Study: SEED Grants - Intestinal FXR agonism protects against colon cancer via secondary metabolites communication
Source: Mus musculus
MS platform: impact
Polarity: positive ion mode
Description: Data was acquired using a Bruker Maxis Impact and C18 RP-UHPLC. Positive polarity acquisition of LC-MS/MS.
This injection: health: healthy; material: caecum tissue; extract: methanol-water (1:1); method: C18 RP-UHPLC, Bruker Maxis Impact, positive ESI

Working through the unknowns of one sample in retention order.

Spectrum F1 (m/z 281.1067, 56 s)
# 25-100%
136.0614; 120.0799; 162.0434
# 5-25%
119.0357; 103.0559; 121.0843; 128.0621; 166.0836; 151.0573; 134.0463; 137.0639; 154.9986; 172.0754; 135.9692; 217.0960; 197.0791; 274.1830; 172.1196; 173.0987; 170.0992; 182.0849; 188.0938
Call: Fragments with one fitting formula: 120.0799 C8H10N+. Commonly read as 120.0799 (phenylalanine immonium), though other structures fit.

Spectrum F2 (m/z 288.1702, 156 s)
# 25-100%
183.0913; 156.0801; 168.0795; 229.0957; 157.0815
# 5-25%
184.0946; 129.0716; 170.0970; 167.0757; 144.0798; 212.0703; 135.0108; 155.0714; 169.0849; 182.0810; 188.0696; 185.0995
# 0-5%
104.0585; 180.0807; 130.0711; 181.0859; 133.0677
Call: C16H22N3O2+; most likely C16H21N3O2 as [M+H]+. No structure assigned. A better scan would help confirm this. Confidence 0.73.

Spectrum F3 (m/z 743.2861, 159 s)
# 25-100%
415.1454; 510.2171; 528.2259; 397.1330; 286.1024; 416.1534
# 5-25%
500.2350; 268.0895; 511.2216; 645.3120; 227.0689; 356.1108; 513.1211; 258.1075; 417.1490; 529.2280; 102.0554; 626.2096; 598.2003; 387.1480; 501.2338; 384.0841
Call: Precursor loses H3PO4 to 645.3120. Fragments with one fitting formula: 102.0554 C4H8NO2+.

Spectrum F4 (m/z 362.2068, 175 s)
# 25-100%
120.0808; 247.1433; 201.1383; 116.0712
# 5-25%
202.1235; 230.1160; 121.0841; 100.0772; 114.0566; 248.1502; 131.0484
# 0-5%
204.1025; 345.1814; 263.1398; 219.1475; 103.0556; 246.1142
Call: Peaks explained: 247.1433 C14H19N2O2+, 201.1383 C13H17N2+, 120.0808 C8H10N+. Tentatively Val-Phe-Pro, CC(C)C(N)C(=O)NC(Cc1ccccc1)C(=O)N1CCCC1C(=O)O or a related isomer (C19H27N3O4, [M+H]+). Class: Carboxylic acids and derivatives. Confidence 0.52.
Candidates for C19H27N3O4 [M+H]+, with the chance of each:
  Val-Phe-Pro, CC(C)C(N)C(=O)NC(Cc1ccccc1)C(=O)N1CCCC1C(=O)O, p=7%
  Phe-Val-Pro, CC(C)C(NC(=O)C(N)Cc1ccccc1)C(=O)N1CCCC1C(=O)O, p=5%
  something else, p=88%

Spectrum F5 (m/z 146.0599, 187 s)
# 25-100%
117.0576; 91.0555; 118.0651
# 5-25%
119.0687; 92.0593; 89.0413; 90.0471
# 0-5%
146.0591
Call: Precursor loses CO to 118.0651. The ion is C9H8NO+. Class: Indoles and derivatives. A better scan would help confirm this. Confidence 0.98.

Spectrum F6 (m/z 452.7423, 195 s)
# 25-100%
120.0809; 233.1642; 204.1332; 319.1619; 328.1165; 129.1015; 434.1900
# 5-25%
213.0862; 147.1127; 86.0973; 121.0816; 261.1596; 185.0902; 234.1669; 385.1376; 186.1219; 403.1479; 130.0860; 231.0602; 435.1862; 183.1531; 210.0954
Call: Fragments with one fitting formula: 147.1127 C6H15N2O2+, 130.0860 C6H12NO2+, 120.0809 C8H10N+. Commonly read as 120.0809 (phenylalanine immonium), though other structures fit.

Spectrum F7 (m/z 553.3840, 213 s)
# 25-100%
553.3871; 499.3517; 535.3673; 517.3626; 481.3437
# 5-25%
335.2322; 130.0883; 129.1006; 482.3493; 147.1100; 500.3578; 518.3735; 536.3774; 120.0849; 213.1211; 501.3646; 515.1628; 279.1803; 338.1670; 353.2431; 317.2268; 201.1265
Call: Precursor loses 2 H2O to 517.3626, 3 H2O to 499.3517.

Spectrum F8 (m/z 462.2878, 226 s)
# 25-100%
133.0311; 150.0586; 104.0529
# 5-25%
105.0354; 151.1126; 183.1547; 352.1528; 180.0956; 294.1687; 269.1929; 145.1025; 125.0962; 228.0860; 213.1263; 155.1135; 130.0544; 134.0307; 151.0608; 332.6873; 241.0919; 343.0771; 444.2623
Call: Assigned ions: 269.1929 C16H29OS+, 228.0860 C10H14NO5+, 150.0586 C5H12NO2S+, 133.0311 C5H9O2S+, 125.0962 C8H13O+, 104.0529 C4H10NS+. Ion formula probably C23H44NO6S+. Confidence 0.53.

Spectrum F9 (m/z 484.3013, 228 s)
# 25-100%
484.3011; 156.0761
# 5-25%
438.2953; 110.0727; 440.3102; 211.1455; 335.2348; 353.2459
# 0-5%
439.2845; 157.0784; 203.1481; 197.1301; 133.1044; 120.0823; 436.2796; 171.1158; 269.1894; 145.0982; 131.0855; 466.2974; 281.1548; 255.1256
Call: Precursor loses CO2 to 440.3102, CH2O2 to 438.2953. Fragments with one fitting formula: 171.1158 C13H15+, 156.0761 C6H10N3O2+, 131.0855 C10H11+.

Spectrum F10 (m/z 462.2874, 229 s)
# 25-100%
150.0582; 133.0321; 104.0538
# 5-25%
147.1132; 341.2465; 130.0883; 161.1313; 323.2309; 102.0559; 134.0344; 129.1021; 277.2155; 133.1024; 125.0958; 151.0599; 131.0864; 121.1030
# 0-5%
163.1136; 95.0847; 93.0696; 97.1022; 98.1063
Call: Ion formula probably C23H44NO6S+. A better scan would help confirm this. Confidence 0.78.

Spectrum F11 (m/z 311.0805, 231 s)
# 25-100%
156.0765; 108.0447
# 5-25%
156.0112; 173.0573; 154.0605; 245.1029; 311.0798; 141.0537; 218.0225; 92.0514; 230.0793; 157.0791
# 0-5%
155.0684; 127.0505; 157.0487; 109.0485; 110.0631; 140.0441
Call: Likely Sulfadimethoxine, COc1cc(NS(=O)(=O)c2ccc(N)cc2)nc(OC)n1 (C12H14N4O4S, [M+H]+). Class: Benzene and substituted derivatives. Confidence 0.78.
Candidates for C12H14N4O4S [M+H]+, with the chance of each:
  Sulfadimethoxine, COc1cc(NS(=O)(=O)c2ccc(N)cc2)nc(OC)n1, p=78%
  sulphamoprine, COc1cc(OC)nc(NS(=O)(=O)c2ccc(N)cc2)n1, p=9%
  Sulfadoxine, COc1ncnc(NS(=O)(=O)c2ccc(N)cc2)c1OC, p=5%
  something else, p=8%

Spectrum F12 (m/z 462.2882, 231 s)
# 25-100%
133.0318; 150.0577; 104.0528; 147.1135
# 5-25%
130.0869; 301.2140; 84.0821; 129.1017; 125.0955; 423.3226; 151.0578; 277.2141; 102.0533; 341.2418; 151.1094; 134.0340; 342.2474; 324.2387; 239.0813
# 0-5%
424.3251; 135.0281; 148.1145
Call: Ion formula probably C23H44NO6S+. A better scan would help confirm this. Confidence 0.78.

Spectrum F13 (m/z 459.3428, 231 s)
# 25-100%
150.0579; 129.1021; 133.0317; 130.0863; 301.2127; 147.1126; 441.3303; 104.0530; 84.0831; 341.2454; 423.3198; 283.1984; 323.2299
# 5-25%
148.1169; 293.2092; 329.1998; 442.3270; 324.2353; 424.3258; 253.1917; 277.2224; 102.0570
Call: C24H47N2O6+; most likely C24H46N2O6 as [M+H]+. No structure assigned. Confidence 0.87.

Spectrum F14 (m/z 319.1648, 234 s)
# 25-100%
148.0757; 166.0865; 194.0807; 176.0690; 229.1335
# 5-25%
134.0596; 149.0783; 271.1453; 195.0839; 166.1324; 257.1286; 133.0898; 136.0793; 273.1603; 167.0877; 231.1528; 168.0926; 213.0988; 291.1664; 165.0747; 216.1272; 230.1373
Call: C17H23N2O4+; most likely C17H22N2O4 as [M+H]+. No structure assigned. Confidence 0.82.

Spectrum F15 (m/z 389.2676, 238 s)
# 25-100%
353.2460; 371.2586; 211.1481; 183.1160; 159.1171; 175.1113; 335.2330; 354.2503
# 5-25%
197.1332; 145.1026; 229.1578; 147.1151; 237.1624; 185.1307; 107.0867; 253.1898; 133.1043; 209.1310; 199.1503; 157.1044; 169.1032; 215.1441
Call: Precursor loses 2 H2O to 353.2460. The ion is C24H37O4+. A better scan would help confirm this.

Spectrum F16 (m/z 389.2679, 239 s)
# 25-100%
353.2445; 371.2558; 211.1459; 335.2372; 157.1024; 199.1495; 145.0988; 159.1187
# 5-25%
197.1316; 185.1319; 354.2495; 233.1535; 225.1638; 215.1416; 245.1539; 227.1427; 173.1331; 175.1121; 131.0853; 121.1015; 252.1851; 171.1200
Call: Precursor loses 3 H2O to 335.2372. The ion is C24H37O4+.

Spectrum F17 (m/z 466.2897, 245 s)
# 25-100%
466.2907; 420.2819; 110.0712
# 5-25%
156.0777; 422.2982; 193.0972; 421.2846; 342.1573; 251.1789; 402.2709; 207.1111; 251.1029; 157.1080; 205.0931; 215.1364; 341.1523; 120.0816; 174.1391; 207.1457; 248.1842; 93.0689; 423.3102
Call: Fragments with one fitting formula: 157.1080 C6H13N4O+, 110.0712 C5H8N3+. Commonly read as 110.0712 (histidine immonium), though other structures fit.

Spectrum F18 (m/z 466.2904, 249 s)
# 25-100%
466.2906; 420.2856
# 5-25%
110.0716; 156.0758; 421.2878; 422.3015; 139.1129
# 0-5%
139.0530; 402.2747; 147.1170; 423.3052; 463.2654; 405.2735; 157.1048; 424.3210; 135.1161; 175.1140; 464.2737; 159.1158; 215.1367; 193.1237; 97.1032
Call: Precursor loses CO2 to 422.3015, CH2O2 to 420.2856. Ion formula probably C24H40N3O6+. Confidence 0.69.

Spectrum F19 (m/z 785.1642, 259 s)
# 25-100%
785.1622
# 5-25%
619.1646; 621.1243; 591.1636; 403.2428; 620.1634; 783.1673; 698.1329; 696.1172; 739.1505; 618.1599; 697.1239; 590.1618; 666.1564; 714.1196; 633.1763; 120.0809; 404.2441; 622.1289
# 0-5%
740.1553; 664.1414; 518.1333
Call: Fragments with one fitting formula: 120.0809 C8H10N+. Commonly read as 120.0809 (phenylalanine immonium), though other structures fit.

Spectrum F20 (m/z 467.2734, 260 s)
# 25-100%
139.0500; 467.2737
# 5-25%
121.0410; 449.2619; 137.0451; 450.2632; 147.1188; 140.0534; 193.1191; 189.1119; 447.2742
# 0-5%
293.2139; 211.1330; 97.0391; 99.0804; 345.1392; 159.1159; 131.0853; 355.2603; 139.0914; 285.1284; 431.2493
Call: Precursor loses H2O to 449.2619. Fragments with one fitting formula: 139.0500 C6H7N2O2+.

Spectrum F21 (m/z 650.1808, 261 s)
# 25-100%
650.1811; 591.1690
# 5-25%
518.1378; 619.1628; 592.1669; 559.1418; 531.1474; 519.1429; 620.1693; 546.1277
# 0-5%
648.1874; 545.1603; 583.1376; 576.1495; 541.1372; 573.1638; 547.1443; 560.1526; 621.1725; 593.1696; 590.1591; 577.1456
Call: Precursor loses CH2O to 620.1693, C5H8O4 to 518.1378.

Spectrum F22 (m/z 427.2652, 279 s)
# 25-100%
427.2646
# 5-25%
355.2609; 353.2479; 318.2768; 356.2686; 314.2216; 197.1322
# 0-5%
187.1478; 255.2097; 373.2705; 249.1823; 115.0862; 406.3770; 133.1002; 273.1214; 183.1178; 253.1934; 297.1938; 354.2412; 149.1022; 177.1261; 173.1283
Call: Fragments with one fitting formula: 173.1283 C8H17N2O2+, 115.0862 C5H11N2O+.
